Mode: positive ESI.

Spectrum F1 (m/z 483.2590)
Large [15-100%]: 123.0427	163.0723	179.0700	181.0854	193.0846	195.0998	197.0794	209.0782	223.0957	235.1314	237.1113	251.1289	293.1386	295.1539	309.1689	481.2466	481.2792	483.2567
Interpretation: Tentative composition C23H40NaO9+. A better scan would help confirm this. Confidence 0.55. Eluted at 10.5 min.
Assigned peaks: 163.0723 C8H12NaO2+; 179.0700 C10H11O3+; 181.0854 C10H13O3+; 195.0998 C9H16NaO3+; 209.0782 C9H14NaO4+; 251.1289 C14H19O4+; 483.2567 C23H40NaO9+ (precursor)

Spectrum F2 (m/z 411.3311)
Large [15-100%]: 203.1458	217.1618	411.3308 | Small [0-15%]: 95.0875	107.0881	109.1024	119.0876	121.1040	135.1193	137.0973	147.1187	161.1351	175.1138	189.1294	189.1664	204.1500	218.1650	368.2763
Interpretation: Small ions: 137.0973 C9H13O+, 109.1024 C8H13+. Eluted at 7.4 min.

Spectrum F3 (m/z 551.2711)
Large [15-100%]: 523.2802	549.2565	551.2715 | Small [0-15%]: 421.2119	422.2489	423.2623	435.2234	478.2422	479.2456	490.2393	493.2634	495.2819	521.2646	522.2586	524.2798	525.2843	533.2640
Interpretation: Formula candidates: C26H39N4O9+, score 0.14. Eluted at 7.8 min.

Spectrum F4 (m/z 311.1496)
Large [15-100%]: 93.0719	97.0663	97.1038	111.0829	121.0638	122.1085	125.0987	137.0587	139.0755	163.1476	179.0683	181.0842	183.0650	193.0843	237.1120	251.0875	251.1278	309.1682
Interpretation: Tentative composition C16H23O6+. Confidence 0.87. Eluted at 9.0 min.
Assigned peaks: 121.0638 C8H9O+; 137.0587 C8H9O2+; 139.0755 C8H11O2+; 163.1476 C12H19+; 183.0650 C9H11O4+; 251.1278 C14H19O4+ loss of C2H4O2
Chance of each structure for C16H22O6 [M+H]+: Dihydropyrenophorin, CC1CCC(=O)C=CC(=O)OC(C)CCC(O)C=CC(=O)O1, p=0.13; not listed, p=0.87

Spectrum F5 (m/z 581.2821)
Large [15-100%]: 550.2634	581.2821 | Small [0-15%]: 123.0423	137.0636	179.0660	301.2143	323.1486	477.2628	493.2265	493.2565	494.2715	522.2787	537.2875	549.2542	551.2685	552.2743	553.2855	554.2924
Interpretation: Precursor loses CO to 553.2855, CH4O to 549.2542. Eluted at 8.4 min.

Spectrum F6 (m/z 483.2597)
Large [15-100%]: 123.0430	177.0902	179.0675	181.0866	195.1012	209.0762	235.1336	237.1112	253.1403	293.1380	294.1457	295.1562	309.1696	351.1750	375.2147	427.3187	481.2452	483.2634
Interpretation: Tentative composition C23H40NaO9+. A better scan would help confirm this. Confidence 0.68. Eluted at 9.3 min.
Assigned peaks: 179.0675 C8H12NaO3+; 181.0866 C10H13O3+; 195.1012 C11H15O3+; 235.1336 C14H19O3+; 253.1403 C12H22NaO4+; 293.1380 C14H22NaO5+; 295.1562 C16H23O5+

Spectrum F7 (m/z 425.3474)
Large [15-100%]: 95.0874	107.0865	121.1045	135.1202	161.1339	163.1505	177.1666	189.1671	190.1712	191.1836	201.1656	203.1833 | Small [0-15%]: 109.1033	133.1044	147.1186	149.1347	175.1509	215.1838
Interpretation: Small ions: 161.1339 C12H17+, 107.0865 C8H11+. Eluted at 7.4 min.

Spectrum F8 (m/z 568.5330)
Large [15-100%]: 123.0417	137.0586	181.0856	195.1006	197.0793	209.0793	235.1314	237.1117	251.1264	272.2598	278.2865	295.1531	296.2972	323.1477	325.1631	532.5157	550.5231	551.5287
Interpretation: Ion C35H70NO4+, likely [M+H]+ of C35H69NO4; structure open. Eluted at 10.7 min.

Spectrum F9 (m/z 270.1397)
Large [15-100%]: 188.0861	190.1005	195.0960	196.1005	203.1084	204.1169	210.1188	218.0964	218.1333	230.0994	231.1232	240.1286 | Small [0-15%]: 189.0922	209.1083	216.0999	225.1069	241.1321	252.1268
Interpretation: Precursor loses CH2O to 240.1286, C2H4O2 to 210.1188. Eluted at 7.9 min.

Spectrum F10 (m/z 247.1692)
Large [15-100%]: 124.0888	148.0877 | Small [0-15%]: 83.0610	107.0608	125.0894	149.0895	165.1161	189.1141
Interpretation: Tentative composition C16H23O2+. Confidence 0.54. Eluted at 9.2 min.

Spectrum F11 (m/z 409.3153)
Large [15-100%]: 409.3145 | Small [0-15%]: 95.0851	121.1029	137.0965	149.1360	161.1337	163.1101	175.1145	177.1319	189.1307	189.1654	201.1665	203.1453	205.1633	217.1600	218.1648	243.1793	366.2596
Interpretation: Small ions: 161.1337 C12H17+. Eluted at 7.7 min.

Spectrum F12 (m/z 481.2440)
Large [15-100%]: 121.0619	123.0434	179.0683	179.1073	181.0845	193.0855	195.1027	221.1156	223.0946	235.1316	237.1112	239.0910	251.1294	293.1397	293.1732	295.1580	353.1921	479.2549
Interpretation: Tentative composition C23H38NaO9+. A better scan would help confirm this. Confidence 0.68. Eluted at 9.3 min.
Assigned peaks: 121.0619 C6H10NaO+; 179.0683 C8H12NaO3+; 179.1073 C11H15O2+; 181.0845 C8H14NaO3+; 193.0855 C11H13O3+; 195.1027 C11H15O3+; 223.0946 C10H16NaO4+; 251.1294 C14H19O4+; 293.1397 C16H21O5+; 353.1921 C17H30NaO6+

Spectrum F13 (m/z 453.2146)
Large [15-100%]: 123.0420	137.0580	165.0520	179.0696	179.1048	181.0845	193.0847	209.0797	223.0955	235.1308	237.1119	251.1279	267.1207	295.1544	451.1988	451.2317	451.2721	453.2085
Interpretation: Ion C21H34NaO9+, likely [M+Na]+ of C21H34O9; structure open. Confidence 0.75. Eluted at 10.4 min.
Assigned peaks: 137.0580 C6H10NaO2+; 165.0520 C7H10NaO3+; 179.0696 C10H11O3+; 179.1048 C9H16NaO2+; 181.0845 C8H14NaO3+; 235.1308 C12H20NaO3+; 251.1279 C14H19O4+; 295.1544 C16H23O5+; 453.2085 C21H34NaO9+ (precursor)

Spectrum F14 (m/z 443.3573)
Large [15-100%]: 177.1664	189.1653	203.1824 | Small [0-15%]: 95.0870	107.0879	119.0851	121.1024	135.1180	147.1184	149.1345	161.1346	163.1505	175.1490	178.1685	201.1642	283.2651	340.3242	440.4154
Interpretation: Small ions: 135.1180 C10H15+, 121.1024 C9H13+. Eluted at 7.3 min.

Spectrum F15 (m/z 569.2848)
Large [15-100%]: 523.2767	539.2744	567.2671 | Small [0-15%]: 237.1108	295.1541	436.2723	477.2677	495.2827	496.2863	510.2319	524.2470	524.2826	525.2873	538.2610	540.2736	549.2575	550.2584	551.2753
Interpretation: Precursor loses CH2O to 539.2744, CH2O2 to 523.2767, C2H2O3 to 495.2827. Formula candidates: C29H42N2NaO8+, score 0.42; C25H45O14+, score 0.34; C26H41N4O10+, score 0.10. Eluted at 7.8 min.

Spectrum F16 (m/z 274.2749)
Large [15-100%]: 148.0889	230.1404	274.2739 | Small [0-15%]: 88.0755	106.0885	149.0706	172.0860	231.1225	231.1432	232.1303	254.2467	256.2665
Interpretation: Tentative composition C16H36NO2+. A better scan would help confirm this. Eluted at 12.2 min.

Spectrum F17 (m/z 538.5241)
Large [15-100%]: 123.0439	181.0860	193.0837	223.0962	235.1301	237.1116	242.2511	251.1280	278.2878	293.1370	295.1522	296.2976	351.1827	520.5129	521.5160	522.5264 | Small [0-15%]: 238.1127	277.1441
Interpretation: The ion is C34H68NO3+. A better scan would help confirm this. Eluted at 10.7 min.

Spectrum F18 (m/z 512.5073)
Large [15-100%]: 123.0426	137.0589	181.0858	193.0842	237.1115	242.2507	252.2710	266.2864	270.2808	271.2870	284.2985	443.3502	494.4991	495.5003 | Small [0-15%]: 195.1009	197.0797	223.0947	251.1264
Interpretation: The ion is C32H66NO3+. A better scan would help confirm this. Eluted at 10.2 min.

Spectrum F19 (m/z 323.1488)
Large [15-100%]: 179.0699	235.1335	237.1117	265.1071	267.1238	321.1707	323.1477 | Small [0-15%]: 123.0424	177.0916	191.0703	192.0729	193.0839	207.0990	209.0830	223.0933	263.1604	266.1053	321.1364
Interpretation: Tentative composition C15H24NaO6+. This spectrum alone may not be enough to confirm it. Confidence 0.72. Eluted at 10.8 min.
Assigned peaks: 177.0916 C11H13O2+; 179.0699 C10H11O3+; 193.0839 C9H14NaO3+; 207.0990 C10H16NaO3+; 223.0933 C10H16NaO4+; 235.1335 C14H19O3+ loss of CH5NaO3; 267.1238 C14H19O5+ loss of CH5NaO; 323.1477 C15H24NaO6+ (precursor)

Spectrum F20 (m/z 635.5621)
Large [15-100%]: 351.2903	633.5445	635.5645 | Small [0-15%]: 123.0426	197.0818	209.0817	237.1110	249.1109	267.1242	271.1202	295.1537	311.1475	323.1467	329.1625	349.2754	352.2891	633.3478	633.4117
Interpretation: Tentative composition C40H75O5+. Confidence 0.53. Eluted at 10.4 min.
Assigned peaks: 197.0818 C10H13O4+; 209.0817 C11H13O4+; 349.2754 C22H37O3+; 351.2903 C22H39O3+; 635.5645 C40H75O5+ (precursor)

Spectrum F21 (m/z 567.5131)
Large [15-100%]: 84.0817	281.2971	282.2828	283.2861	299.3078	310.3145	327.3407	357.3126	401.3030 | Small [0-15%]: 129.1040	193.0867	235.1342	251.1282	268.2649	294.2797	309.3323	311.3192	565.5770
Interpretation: The ion is C34H67N2O4+. A better scan would help confirm this. Some main peaks are unassigned, so the spectrum may be mixed. Eluted at 9.4 min.

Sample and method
Organism or sample type: Ceratotherium simum simum
Instrument: maXis
Preparation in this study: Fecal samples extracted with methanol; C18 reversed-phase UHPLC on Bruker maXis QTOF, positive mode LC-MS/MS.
Sample metadata: extract: methanol; method: C18 UHPLC, Bruker maXis QTOF, positive mode; material: feces
Dataset: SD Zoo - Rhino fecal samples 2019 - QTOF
